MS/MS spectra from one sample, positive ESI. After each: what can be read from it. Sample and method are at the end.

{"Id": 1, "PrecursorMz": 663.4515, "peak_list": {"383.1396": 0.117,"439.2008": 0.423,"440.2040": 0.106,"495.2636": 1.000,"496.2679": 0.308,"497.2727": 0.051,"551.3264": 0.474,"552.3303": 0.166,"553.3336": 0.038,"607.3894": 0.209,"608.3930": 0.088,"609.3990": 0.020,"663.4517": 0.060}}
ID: Tentative composition C42H64O4P+. This ion alone may not settle the call. Eluted at 10.3 min.

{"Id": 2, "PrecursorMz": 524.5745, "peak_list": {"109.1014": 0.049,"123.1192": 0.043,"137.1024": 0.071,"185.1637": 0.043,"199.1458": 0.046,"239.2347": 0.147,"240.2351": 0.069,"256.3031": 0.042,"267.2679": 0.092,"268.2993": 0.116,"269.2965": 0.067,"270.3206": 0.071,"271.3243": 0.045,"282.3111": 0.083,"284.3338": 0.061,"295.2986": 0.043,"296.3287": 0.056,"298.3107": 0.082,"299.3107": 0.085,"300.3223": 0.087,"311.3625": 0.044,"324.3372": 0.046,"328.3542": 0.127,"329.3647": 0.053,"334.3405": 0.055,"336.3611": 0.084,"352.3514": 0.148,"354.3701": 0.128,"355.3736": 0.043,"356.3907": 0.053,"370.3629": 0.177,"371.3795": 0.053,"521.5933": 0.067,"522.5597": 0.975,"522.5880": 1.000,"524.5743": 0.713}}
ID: Tentative composition C35H74NO+. Eluted at 10.5 min.

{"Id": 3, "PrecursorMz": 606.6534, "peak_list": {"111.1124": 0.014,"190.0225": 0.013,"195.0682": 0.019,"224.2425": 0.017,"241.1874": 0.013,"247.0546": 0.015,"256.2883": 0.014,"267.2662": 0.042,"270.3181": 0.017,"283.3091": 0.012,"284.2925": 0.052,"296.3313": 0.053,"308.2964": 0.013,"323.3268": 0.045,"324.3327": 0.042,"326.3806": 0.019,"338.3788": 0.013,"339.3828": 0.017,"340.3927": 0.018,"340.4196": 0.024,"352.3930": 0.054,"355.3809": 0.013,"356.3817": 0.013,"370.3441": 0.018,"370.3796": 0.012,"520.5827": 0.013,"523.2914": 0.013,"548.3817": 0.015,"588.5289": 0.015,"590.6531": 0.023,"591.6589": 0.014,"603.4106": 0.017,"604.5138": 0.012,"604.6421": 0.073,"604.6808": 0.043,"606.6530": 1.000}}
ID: Tentative composition C41H84NO+. Eluted at 10.9 min.

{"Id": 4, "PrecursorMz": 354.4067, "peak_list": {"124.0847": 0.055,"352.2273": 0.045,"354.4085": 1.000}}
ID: Tentative composition C24H52N+. This scan alone may not settle the call. Eluted at 11.3 min.

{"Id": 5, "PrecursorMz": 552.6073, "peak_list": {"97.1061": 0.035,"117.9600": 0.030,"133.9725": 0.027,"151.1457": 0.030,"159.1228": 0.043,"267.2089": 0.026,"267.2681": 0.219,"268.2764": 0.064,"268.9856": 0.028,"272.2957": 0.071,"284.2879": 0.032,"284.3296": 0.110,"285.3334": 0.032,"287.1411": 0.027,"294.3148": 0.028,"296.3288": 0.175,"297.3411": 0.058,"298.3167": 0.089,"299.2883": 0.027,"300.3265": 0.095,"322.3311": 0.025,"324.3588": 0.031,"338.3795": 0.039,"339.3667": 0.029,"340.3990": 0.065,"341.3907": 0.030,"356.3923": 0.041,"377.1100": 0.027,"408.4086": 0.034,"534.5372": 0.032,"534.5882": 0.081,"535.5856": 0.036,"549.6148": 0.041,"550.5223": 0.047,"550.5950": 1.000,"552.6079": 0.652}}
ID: Tentative composition C37H78NO+. Eluted at 11.3 min.

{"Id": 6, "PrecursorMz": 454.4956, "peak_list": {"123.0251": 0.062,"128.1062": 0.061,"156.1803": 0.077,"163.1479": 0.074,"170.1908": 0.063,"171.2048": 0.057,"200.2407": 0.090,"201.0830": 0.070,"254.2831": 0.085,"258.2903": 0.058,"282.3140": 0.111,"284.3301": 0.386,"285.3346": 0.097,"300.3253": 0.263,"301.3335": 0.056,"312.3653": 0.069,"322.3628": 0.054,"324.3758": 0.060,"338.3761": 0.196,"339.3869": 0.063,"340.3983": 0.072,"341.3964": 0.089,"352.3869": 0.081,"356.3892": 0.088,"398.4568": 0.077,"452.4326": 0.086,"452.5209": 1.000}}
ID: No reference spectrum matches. No confident formula. Low-mass fragments fit 170.1908 C11H24N+, 163.1479 C12H19+. Eluted at 11.3 min.

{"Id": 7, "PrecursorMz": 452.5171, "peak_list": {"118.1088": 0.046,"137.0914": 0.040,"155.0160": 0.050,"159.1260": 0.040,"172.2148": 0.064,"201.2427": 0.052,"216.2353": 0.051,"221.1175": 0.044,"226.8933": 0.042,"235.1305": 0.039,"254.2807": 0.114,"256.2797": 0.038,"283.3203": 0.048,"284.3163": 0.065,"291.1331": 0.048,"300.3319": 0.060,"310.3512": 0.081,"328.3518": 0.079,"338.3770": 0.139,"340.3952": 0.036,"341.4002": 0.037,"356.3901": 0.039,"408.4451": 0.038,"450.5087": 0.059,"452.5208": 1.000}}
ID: Tentative composition C31H66N+. This scan alone may not settle the call. Eluted at 11.5 min.

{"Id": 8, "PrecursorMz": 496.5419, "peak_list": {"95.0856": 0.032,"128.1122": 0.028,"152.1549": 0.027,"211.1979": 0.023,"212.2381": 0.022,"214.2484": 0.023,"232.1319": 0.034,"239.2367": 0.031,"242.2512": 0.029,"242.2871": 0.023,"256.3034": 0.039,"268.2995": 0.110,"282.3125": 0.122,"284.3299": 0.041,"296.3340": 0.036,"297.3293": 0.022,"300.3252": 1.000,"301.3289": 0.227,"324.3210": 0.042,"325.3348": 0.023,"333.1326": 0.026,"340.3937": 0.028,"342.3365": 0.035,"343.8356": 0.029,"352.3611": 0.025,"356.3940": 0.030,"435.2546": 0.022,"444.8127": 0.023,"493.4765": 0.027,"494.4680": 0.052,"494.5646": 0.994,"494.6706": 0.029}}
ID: Ion formula C33H70NO+; adduct and structure open. Eluted at 11.8 min.

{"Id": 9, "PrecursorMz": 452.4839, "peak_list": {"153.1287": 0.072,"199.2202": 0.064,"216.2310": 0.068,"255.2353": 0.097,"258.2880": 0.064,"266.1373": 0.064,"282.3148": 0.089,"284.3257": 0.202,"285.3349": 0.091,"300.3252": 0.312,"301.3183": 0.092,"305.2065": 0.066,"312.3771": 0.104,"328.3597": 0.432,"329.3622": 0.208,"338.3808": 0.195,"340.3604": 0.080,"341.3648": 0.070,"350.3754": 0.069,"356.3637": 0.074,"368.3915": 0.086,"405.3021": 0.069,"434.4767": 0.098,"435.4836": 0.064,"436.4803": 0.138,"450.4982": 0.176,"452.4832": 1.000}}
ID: Tentative composition C30H62NO+. This scan alone may not settle the call. Eluted at 11.8 min.

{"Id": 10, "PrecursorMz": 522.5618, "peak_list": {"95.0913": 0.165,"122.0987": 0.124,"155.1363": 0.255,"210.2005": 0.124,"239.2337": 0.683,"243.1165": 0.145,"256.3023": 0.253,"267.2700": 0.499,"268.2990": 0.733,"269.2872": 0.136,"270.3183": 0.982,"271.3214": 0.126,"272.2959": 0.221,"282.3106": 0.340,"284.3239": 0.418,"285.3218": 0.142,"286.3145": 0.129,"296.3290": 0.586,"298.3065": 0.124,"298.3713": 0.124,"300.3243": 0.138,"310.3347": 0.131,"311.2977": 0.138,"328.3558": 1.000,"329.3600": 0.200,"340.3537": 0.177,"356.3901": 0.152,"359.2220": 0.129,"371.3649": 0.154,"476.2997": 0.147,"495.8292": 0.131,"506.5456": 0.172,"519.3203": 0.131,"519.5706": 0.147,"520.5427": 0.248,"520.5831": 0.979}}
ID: Tentative composition C35H72NO+. This scan alone may not settle the call. Eluted at 12.0 min.

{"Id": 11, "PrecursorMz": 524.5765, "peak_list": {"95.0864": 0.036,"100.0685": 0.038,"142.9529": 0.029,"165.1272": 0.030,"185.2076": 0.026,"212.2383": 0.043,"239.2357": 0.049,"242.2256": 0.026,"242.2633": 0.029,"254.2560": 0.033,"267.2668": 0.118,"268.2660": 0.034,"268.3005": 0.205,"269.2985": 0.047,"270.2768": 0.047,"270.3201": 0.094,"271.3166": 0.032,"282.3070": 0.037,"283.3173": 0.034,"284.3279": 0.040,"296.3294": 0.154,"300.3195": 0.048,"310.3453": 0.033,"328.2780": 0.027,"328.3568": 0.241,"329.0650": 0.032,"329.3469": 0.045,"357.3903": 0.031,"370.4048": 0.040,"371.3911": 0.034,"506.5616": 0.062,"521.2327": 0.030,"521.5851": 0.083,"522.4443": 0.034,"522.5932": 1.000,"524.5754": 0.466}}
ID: Tentative composition C35H74NO+. Eluted at 12.1 min.

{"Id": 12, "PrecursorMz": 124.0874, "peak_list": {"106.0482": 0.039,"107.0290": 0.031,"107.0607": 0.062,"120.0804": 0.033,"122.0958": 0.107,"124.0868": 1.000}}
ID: Ion formula C6H10N3+; adduct and structure open. This scan alone may not settle the call. Eluted at 12.2 min.

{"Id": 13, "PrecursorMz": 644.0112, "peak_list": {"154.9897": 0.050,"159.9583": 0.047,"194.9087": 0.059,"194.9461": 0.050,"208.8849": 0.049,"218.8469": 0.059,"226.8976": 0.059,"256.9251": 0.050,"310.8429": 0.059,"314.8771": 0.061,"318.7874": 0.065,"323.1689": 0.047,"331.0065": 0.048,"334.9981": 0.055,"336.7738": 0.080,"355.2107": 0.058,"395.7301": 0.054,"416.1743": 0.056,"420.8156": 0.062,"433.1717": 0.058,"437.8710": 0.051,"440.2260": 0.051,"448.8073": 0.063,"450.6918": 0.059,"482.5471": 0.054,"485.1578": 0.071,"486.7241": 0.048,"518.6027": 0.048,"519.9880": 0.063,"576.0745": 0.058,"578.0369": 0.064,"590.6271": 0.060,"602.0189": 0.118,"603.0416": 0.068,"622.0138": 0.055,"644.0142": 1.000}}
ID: Likely inorganic or metal-containing ion. Eluted at 12.5 min.

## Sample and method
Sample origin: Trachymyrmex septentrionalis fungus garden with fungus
Mass spectrometer: maXis
This injection: method: C18 reverse phase, ESI positive, maXis Q-TOF; material: fungus garden; extract: dichloromethane-methanol 2:1; strain: JKS1884
Title: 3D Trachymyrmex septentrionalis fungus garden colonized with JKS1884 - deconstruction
